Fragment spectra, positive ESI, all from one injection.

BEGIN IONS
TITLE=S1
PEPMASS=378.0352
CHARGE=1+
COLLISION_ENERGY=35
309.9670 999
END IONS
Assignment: Reads as inorganic or metal-containing ion. This scan alone may not settle the call. (p = 0.78). Eluted at 21.8 min.

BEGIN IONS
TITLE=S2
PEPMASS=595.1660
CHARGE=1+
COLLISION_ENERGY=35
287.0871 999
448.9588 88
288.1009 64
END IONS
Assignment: Ion formula probably C27H31O15+. (p = 0.64). Eluted at 21.9 min.

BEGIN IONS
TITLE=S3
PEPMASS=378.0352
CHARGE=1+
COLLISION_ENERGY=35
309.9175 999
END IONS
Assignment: Reads as inorganic or metal-containing ion. This scan alone may not settle the call. (p = 0.78). Eluted at 22.0 min.

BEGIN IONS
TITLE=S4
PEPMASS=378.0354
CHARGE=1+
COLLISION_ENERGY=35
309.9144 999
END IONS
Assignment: Reads as inorganic or metal-containing ion. This scan alone may not settle the call. (p = 0.78). Eluted at 22.1 min.

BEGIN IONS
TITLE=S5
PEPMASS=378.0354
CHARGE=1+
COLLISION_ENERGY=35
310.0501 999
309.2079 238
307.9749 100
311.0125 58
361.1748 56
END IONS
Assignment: Reads as inorganic or metal-containing ion. This scan alone may not settle the call. (p = 0.78). Eluted at 22.2 min.

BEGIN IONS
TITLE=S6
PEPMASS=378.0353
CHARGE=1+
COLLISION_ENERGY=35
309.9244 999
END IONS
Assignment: Reads as inorganic or metal-containing ion. This scan alone may not settle the call. (p = 0.78). Eluted at 22.2 min.

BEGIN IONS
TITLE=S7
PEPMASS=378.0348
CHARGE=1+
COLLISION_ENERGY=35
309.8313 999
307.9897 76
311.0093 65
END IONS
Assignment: Reads as inorganic or metal-containing ion. This scan alone may not settle the call. (p = 0.78). Eluted at 22.4 min.

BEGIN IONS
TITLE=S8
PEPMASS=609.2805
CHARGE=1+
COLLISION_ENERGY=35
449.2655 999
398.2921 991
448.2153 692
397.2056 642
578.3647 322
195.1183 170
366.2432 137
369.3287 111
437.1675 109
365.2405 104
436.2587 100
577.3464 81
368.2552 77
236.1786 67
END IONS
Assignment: Ion formula probably C33H41N2O9+. This scan alone may not settle the call. Eluted at 22.7 min.

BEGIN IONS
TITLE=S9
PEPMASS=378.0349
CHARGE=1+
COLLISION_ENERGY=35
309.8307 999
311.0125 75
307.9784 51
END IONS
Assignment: Reads as inorganic or metal-containing ion. This scan alone may not settle the call. (p = 0.78). Eluted at 22.7 min.

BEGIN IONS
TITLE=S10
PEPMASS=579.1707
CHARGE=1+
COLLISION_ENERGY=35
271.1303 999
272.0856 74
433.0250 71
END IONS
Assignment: Ion formula probably C27H31O14+. This scan alone may not settle the call. (p = 0.88). Eluted at 23.2 min.
Peak formulas, by exact mass: m/z 271.1303 C17H19O3+
Candidates, with the chance of each: Rhoifolin, CC1OC(OC2C(Oc3cc(O)c4c(=O)cc(-c5ccc(O)cc5)oc4c3)OC(CO)C(O)C2O)C(O)C(O)C1O as [M+H]+ 0.21 | pelargonidin-3-O-rutinoside, CC1OC(OCC2OC(Oc3cc4c(O)cc(O)cc4[o+]c3-c3ccc(O)cc3)C(O)C(O)C2O)C(O)C(O)C1O as [M]+ 0.04 | not listed 0.75

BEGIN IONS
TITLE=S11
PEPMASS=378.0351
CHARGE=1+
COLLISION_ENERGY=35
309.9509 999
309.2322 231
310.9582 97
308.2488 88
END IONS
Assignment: Reads as inorganic or metal-containing ion. This scan alone may not settle the call. (p = 0.78). Eluted at 23.3 min.

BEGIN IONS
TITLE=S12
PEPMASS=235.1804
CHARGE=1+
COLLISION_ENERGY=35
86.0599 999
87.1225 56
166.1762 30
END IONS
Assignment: Ion formula probably C14H23N2O+. (p = 0.53). Eluted at 23.4 min.
Peak formulas, by exact mass: m/z 86.0599 C4H8NO+

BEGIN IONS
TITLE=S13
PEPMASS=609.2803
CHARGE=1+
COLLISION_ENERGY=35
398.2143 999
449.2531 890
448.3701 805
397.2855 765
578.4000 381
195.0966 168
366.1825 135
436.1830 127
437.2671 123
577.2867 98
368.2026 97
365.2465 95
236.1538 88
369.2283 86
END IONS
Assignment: Tentatively Reserpine, COC(=O)C1C2CC3c4[nH]c5cc(OC)ccc5c4CCN3CC2CC(OC(=O)c2cc(OC)c(OC)c(OC)c2)C1OC (C33H40N2O9, [M+H]+). This scan alone may not settle the call. (p = 0.58). Eluted at 23.5 min.
Peak formulas, by exact mass: m/z 369.2283 C20H33O6+ | m/z 368.2026 C26H26NO+ | m/z 195.0966 C6H15N2O5+
Candidates for C33H40N2O9 [M+H]+, with the chance of each: Reserpine, COC(=O)C1C2CC3c4[nH]c5cc(OC)ccc5c4CCN3CC2CC(OC(=O)c2cc(OC)c(OC)c(OC)c2)C1OC 0.58 | Methoserpidine, COC(=O)C1C2CC3c4[nH]c5ccc(OC)cc5c4CCN3CC2CC(OC(=O)c2cc(OC)c(OC)c(OC)c2)C1OC 0.06 | not listed 0.36

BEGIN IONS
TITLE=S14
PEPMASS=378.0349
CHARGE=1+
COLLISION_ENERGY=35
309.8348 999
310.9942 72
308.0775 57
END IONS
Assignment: Reads as inorganic or metal-containing ion. This scan alone may not settle the call. (p = 0.78). Eluted at 24.3 min.

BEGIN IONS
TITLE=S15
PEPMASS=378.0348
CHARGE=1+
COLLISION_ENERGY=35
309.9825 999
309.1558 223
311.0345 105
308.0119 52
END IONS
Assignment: Reads as inorganic or metal-containing ion. This scan alone may not settle the call. (p = 0.78). Eluted at 24.5 min.

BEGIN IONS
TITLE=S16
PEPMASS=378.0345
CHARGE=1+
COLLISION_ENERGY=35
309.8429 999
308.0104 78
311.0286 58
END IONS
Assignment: Reads as inorganic or metal-containing ion. This scan alone may not settle the call. (p = 0.78). Eluted at 24.5 min.

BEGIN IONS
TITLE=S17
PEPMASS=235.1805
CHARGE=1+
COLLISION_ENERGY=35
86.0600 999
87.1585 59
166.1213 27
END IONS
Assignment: Ion formula probably C14H23N2O+. (p = 0.54). Eluted at 24.6 min.
Peak formulas, by exact mass: m/z 86.0600 C4H8NO+

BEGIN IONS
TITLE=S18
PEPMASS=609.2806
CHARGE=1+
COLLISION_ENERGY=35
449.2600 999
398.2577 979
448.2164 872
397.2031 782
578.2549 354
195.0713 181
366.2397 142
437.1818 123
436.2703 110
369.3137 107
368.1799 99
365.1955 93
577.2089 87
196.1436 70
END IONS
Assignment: Tentatively Reserpine, COC(=O)C1C2CC3c4[nH]c5cc(OC)ccc5c4CCN3CC2CC(OC(=O)c2cc(OC)c(OC)c(OC)c2)C1OC (C33H40N2O9, [M+H]+). This scan alone may not settle the call. (p = 0.52). Eluted at 24.9 min.
Peak formulas, by exact mass: m/z 449.2600 C31H33N2O+ | m/z 437.1818 C22H29O9+ | m/z 397.2031 C24H29O5+ | m/z 365.1955 C20H29O6+
Candidates for C33H40N2O9 [M+H]+, with the chance of each: Reserpine, COC(=O)C1C2CC3c4[nH]c5cc(OC)ccc5c4CCN3CC2CC(OC(=O)c2cc(OC)c(OC)c(OC)c2)C1OC 0.52 | Methoserpidine, COC(=O)C1C2CC3c4[nH]c5ccc(OC)cc5c4CCN3CC2CC(OC(=O)c2cc(OC)c(OC)c(OC)c2)C1OC 0.08 | not listed 0.40

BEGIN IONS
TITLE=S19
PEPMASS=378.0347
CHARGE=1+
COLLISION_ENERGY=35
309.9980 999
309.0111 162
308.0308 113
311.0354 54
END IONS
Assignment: Reads as inorganic or metal-containing ion. This scan alone may not settle the call. (p = 0.78). Eluted at 25.1 min.

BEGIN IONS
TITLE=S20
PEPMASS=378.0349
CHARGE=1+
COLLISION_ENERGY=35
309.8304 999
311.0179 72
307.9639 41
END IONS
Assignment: Reads as inorganic or metal-containing ion. This scan alone may not settle the call. (p = 0.78). Eluted at 25.3 min.

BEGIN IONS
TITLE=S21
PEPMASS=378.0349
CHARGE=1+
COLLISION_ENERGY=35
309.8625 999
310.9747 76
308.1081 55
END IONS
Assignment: Reads as inorganic or metal-containing ion. This scan alone may not settle the call. (p = 0.78). Eluted at 25.4 min.

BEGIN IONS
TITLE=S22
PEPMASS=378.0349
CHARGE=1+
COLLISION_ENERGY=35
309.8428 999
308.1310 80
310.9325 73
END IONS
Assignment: Reads as inorganic or metal-containing ion. This scan alone may not settle the call. (p = 0.78). Eluted at 25.7 min.

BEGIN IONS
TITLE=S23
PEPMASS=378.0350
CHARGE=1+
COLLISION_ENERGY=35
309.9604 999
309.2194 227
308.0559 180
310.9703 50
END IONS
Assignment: Reads as inorganic or metal-containing ion. This scan alone may not settle the call. (p = 0.78). Eluted at 25.8 min.

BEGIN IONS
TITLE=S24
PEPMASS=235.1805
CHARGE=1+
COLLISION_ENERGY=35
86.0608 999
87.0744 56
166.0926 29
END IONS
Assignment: Ion formula probably C14H23N2O+. This scan alone may not settle the call. (p = 0.70). Eluted at 25.9 min.
Peak formulas, by exact mass: m/z 86.0608 C4H8NO+

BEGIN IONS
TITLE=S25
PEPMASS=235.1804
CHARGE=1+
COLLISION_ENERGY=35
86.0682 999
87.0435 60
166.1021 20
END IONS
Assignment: Ion formula probably C14H23N2O+. This scan alone may not settle the call. Some main peaks are unassigned, so the spectrum may be mixed. Eluted at 26.0 min.

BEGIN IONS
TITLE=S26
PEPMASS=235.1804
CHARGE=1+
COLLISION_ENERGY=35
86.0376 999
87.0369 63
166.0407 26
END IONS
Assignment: Ion formula probably C14H23N2O+. This scan alone may not settle the call. Some main peaks are unassigned, so the spectrum may be mixed. Eluted at 26.0 min.

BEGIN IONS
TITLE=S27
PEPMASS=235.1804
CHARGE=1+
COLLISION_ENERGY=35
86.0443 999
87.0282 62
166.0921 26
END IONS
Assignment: Ion formula probably C14H23N2O+. This scan alone may not settle the call. Some main peaks are unassigned, so the spectrum may be mixed. Eluted at 26.2 min.

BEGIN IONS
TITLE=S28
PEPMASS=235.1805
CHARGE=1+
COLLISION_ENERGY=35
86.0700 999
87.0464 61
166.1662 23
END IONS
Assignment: Ion formula probably C14H23N2O+. This scan alone may not settle the call. Some main peaks are unassigned, so the spectrum may be mixed. Eluted at 26.2 min.

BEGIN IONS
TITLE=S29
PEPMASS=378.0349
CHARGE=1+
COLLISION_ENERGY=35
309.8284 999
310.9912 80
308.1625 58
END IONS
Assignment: Reads as inorganic or metal-containing ion. This scan alone may not settle the call. (p = 0.78). Eluted at 26.4 min.

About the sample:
Listed for the study as a whole: Jatropha curcas, blank sample
Instrument: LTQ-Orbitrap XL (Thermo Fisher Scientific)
This injection: tissue: fruit; dev stage: stage 2; organism: Jatropha curcas
Title: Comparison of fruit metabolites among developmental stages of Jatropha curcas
